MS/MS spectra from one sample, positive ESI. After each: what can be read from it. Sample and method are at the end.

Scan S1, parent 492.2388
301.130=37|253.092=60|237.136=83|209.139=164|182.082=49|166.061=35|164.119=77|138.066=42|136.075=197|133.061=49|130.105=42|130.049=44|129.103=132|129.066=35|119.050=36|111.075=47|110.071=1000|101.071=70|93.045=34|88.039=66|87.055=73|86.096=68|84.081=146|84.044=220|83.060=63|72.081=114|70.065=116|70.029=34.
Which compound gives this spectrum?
Small ions: 129.103 C6H13N2O+, 110.071 C5H8N3+, 101.071 C4H9N2O+, 88.039 C3H6NO2+, 87.055 C3H7N2O+, 86.096 C5H12N+, 84.081 C5H10N+, 84.044 C4H6NO+, 83.060 C4H7N2+, 72.081 C4H10N+, 70.065 C4H8N+. Possible markers: 110.071 (histidine immonium), 84.044 (glutamate or glutamine fragment). The spectrum may be mixed. Retention 3.6 min. Collision energy 32.

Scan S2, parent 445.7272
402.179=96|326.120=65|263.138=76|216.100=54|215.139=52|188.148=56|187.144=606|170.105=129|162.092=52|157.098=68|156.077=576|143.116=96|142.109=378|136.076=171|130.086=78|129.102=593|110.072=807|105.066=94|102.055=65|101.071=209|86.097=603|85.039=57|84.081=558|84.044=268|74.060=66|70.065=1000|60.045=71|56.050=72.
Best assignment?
Small ions: 157.098 C7H13N2O2+, 156.077 C6H10N3O2+, 142.109 C5H12N5+, 136.076 C8H10NO+, 130.086 C6H12NO2+, 129.102 C6H13N2O+, 110.072 C5H8N3+, 105.066 C3H9N2O2+, 102.055 C4H8NO2+, 101.071 C4H9N2O+, 86.097 C5H12N+, 85.039 C3H5N2O+, 84.081 C5H10N+, 84.044 C4H6NO+, 74.060 C3H8NO+, 70.065 C4H8N+, 60.045 C2H6NO+, 56.050 C3H6N+. Possible markers: 136.076 (tyrosine immonium), 110.072 (histidine immonium), 86.097 (leucine or isoleucine immonium). The spectrum may be mixed. Retention 3.7 min. Collision energy 32.

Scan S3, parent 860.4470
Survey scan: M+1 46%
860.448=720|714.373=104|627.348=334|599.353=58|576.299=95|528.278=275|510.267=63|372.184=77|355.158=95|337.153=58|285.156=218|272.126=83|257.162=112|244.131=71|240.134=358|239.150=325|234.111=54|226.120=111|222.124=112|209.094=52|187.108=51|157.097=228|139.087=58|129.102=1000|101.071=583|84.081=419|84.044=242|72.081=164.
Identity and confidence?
Small ions: 157.097 C7H13N2O2+, 139.087 C7H11N2O+, 129.102 C6H13N2O+, 101.071 C4H9N2O+, 84.081 C5H10N+, 84.044 C4H6NO+, 72.081 C4H10N+. Possible markers: 84.081 (lysine or pipecolate immonium), 84.044 (glutamate or glutamine fragment). Retention 3.6 min. Collision energy 32.

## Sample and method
Sample origin: Homo sapiens
Acquired on: Thermo Q Exactive HF-X Orbitrap
Clinical group: low semen quality
Material: seminal plasma
Birth outcome: Not-live birth
Sample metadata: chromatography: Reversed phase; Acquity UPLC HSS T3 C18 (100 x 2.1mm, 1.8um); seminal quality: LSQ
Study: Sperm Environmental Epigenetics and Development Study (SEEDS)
